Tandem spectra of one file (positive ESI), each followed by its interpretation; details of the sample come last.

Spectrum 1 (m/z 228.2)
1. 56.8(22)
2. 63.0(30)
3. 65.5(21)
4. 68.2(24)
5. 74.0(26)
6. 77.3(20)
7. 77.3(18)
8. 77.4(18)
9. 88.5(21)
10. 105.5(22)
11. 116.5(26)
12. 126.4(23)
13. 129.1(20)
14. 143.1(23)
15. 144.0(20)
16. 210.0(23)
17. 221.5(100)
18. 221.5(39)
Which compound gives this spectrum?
Composition C13H26NO2+; not identified further. This scan alone may not settle the call. RT = 25.0 min Collision energy 30.

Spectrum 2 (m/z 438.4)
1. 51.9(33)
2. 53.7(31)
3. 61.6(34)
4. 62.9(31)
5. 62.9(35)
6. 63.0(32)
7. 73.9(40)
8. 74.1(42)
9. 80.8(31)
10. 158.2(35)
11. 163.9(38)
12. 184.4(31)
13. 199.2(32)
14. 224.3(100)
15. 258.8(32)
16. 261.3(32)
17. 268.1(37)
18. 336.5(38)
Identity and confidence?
Composition C23H52NO6+; not identified further. This scan alone may not settle the call. RT = 25.0 min Collision energy 30.

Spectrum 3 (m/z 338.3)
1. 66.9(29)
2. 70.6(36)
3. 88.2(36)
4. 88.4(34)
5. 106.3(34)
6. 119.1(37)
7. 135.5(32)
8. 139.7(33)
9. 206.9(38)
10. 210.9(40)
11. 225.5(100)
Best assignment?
Composition C22H44NO+; not identified further. This scan alone may not settle the call. RT = 25.0 min Collision energy 30.

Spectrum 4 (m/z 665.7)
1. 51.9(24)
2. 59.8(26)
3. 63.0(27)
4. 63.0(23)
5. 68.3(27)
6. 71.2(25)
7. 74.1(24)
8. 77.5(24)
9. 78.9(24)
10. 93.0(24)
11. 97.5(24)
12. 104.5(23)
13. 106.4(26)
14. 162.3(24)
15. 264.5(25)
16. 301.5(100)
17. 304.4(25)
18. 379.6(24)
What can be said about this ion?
Tentative composition C42H85N2O3+. This scan alone may not settle the call. RT = 25.0 min Collision energy 30.

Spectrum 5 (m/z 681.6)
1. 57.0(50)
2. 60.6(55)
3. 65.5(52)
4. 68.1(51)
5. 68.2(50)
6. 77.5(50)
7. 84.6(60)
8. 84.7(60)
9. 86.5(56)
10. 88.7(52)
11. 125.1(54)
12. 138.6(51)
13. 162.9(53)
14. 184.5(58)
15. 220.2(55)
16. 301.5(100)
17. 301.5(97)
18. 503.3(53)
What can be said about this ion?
Composition C42H85N2O4+; not identified further. This scan alone may not settle the call. RT = 25.0 min Collision energy 30.

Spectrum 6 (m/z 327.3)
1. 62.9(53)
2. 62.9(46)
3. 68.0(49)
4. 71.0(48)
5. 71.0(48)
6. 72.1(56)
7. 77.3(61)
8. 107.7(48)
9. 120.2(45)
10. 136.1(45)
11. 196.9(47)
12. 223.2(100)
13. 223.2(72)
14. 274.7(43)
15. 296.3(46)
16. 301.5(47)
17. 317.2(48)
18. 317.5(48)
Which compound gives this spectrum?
Composition C17H36NaO4+; not identified further. Another ion of the same compound would help confirm this. RT = 25.0 min Collision energy 30.

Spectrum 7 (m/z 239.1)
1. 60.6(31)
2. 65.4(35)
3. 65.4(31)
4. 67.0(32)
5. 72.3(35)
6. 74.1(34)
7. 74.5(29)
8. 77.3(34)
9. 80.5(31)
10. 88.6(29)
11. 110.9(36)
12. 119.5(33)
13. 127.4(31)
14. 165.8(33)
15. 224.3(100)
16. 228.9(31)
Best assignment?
Composition C10H23O6+; not identified further. This scan alone may not settle the call. The spectrum may be mixed. RT = 25.1 min Collision energy 30.

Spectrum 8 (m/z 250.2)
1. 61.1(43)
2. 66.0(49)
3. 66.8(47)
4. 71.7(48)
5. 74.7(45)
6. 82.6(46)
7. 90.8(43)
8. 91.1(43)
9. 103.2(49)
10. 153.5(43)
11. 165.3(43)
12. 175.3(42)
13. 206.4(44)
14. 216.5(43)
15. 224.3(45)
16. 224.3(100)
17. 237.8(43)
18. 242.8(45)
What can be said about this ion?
Composition C13H25NNaO2+; not identified further. Another ion of the same compound would help confirm this. RT = 25.1 min Collision energy 30.

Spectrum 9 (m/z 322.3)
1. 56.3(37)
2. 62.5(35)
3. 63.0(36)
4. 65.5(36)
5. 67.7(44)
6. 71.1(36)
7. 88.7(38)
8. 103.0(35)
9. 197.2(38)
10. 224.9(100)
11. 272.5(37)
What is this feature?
Composition C17H40NO4+; not identified further. This scan alone may not settle the call. RT = 25.1 min Collision energy 30.

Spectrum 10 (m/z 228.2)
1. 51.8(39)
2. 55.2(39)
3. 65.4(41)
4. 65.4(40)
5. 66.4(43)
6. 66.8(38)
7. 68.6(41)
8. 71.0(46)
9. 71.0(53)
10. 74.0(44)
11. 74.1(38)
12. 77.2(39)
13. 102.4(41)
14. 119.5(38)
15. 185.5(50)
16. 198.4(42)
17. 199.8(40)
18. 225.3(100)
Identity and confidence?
Composition C13H26NO2+; not identified further. This scan alone may not settle the call. RT = 25.1 min Collision energy 30.

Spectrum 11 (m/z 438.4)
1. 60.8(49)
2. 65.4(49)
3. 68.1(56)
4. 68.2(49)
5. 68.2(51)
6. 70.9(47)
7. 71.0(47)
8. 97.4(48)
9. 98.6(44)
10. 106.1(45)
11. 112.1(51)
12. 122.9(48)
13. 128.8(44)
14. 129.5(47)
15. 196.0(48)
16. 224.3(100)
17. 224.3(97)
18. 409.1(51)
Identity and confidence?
Composition C23H52NO6+; not identified further. This scan alone may not settle the call. RT = 25.1 min Collision energy 30.

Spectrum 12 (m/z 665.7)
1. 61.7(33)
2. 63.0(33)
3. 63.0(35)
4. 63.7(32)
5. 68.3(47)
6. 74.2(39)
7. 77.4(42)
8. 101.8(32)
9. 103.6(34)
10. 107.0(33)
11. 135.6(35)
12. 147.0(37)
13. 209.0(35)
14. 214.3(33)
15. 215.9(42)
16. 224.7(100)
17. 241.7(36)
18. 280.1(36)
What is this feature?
Tentative composition C42H85N2O3+. This scan alone may not settle the call. RT = 25.1 min Collision energy 30.

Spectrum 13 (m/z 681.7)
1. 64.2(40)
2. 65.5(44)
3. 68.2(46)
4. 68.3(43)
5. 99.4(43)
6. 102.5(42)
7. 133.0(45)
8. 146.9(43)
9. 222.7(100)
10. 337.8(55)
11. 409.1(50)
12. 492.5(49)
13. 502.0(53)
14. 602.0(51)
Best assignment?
Composition C42H85N2O4+; not identified further. This scan alone may not settle the call. RT = 25.1 min Collision energy 30.

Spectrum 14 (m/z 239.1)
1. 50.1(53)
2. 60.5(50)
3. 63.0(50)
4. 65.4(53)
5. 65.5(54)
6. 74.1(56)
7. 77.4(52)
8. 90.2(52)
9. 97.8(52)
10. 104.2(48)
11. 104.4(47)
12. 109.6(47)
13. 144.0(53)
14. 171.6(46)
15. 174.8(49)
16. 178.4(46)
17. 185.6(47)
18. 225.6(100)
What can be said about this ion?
Composition C10H23O6+; not identified further. This scan alone may not settle the call. The spectrum may be mixed. RT = 25.1 min Collision energy 30.

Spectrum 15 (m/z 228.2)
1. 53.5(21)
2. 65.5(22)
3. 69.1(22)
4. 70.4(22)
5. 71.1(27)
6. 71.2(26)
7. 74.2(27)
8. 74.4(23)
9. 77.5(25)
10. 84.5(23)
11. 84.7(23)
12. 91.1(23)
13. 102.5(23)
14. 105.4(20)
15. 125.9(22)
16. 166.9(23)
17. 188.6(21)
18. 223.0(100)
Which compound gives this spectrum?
Composition C13H26NO2+; not identified further. This scan alone may not settle the call. RT = 25.2 min Collision energy 30.

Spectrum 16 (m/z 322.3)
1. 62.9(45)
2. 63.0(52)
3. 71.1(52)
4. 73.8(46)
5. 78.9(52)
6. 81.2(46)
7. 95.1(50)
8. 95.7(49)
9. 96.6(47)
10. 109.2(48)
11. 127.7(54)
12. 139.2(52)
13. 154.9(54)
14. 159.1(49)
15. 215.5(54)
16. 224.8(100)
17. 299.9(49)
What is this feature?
Tentative composition C17H40NO4+. The call may need more than this one scan. RT = 25.3 min Collision energy 30.

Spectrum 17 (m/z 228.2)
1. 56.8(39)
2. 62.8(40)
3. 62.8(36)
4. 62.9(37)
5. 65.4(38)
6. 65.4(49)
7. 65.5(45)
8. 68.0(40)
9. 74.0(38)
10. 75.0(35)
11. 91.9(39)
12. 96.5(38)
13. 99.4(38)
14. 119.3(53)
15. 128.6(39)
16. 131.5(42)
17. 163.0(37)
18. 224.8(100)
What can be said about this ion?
Composition C13H26NO2+; not identified further. This scan alone may not settle the call. RT = 25.3 min Collision energy 30.

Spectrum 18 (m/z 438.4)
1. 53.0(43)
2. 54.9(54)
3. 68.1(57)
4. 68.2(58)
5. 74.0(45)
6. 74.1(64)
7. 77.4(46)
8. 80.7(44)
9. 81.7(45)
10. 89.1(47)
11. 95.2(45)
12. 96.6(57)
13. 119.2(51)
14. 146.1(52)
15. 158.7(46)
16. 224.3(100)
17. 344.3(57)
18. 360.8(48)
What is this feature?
Tentative composition C23H52NO6+. The call may need more than this one scan. RT = 25.3 min Collision energy 30.

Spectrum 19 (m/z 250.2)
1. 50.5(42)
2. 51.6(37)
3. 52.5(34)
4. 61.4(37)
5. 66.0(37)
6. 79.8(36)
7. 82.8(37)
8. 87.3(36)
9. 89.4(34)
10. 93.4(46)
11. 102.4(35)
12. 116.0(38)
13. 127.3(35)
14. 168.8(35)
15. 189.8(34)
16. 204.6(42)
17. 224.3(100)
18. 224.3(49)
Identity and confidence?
Composition C13H25NNaO2+; not identified further. Another ion of the same compound would help confirm this. RT = 25.3 min Collision energy 30.

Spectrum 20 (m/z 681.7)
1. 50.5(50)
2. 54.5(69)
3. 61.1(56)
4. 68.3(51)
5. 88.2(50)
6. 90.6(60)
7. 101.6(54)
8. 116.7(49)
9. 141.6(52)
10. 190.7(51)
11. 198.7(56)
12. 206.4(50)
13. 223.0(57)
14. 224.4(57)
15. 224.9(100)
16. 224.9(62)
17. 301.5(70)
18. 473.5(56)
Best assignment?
Tentative composition C42H85N2O4+. This scan alone may not settle the call. RT = 25.3 min Collision energy 30.

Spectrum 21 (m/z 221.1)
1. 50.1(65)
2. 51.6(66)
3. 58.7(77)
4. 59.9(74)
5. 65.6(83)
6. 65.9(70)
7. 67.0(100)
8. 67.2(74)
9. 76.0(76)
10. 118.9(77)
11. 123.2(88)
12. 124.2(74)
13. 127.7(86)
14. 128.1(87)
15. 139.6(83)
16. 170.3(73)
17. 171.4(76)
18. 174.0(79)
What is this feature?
Tentative composition C10H21O5+. Another ion of the same compound would help confirm this. RT = 25.4 min Collision energy 30.

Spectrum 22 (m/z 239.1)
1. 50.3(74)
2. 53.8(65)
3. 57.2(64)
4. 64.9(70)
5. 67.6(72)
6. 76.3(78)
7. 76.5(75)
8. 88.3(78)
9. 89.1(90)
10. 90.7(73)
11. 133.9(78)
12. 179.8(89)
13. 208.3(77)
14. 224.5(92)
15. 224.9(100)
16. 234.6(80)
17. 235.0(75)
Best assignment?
Composition C10H23O6+; not identified further. This scan alone may not settle the call. The spectrum may be mixed. RT = 25.4 min Collision energy 30.

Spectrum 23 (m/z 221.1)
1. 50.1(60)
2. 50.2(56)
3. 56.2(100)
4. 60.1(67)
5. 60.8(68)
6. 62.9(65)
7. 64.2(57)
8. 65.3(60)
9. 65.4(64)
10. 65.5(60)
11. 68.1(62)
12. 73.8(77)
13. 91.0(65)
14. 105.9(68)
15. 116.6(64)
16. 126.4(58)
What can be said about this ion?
Tentative composition C10H21O5+. Another ion of the same compound would help confirm this. RT = 25.5 min Collision energy 30.

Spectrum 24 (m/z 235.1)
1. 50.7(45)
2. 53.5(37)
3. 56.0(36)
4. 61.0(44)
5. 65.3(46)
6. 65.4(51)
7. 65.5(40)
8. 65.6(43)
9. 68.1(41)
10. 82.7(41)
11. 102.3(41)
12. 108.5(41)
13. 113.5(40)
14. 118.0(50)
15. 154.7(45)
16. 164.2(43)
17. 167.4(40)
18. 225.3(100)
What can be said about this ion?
Tentative composition C12H20NaO3+. Another ion of the same compound would help confirm this. RT = 25.5 min Collision energy 30.

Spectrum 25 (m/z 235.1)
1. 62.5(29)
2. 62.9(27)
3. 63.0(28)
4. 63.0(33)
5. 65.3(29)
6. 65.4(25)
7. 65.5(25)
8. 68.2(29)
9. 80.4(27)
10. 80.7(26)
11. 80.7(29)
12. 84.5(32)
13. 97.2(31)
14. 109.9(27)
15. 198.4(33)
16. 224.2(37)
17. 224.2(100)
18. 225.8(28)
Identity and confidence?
Tentative composition C12H20NaO3+. Another ion of the same compound would help confirm this. RT = 25.6 min Collision energy 30.

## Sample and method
Acquired on: Thermo Q Exactive HF-X Orbitrap
Study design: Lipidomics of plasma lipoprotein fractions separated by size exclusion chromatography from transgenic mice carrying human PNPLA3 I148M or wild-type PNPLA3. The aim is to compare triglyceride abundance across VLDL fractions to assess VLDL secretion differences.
Method: reversed phase C30, polarity switching
Run type: pooled QC
Sample: sample source: Plasma VLDL Fraction; sec fraction: QC Pool; chromatography: Reversed phase; Thermo Accucore C30 (150 x 2.1 mm, 2.6 µm)
Data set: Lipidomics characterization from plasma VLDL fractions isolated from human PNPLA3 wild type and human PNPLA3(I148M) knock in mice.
